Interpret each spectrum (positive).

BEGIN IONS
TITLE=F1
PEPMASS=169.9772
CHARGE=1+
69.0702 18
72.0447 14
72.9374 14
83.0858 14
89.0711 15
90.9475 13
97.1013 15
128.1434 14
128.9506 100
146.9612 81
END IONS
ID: Likely inorganic or metal-containing ion. RT 557 s.

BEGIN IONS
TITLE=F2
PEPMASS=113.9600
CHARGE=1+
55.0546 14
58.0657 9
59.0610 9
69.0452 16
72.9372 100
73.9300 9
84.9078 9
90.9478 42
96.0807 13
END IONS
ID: Likely inorganic or metal-containing ion. RT 560 s.

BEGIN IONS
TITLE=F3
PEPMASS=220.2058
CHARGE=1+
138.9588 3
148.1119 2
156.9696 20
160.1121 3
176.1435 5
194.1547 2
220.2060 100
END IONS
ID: Composition C15H26N+; not identified further. A better scan would help confirm this. RT 563 s.

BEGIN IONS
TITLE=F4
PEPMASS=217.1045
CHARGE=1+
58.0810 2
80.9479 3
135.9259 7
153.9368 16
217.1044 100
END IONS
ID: Likely inorganic or metal-containing ion. A better scan would help confirm this. RT 563 s.

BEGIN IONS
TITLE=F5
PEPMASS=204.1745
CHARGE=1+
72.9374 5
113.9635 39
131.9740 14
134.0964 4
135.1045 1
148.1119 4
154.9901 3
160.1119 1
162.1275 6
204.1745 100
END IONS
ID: Tentative composition C14H22N+. A better scan would help confirm this. RT 563 s.

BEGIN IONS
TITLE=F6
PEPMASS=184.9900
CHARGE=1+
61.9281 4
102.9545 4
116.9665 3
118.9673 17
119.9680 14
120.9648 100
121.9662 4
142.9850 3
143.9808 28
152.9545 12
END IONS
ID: Likely inorganic or metal-containing ion. RT 563 s.

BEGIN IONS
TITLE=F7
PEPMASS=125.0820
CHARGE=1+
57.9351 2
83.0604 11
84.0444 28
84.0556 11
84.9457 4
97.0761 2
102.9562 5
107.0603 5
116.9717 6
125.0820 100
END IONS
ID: Tentative composition C5H9N4+. RT 564 s.

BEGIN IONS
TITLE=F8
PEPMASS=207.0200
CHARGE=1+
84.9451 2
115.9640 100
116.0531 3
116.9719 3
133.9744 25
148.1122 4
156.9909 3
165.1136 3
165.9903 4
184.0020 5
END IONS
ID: Likely inorganic or metal-containing ion. A better scan would help confirm this. RT 569 s.

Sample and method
Organism: Rattus
Instrument: Q Exactive
Study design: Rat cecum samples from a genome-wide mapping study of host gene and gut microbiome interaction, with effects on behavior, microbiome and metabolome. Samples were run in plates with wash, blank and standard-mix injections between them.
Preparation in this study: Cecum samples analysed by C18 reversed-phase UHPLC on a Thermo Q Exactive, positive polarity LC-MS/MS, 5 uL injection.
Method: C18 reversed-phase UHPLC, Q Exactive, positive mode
Material: cecum
Dataset: SEED - Rat Cecum
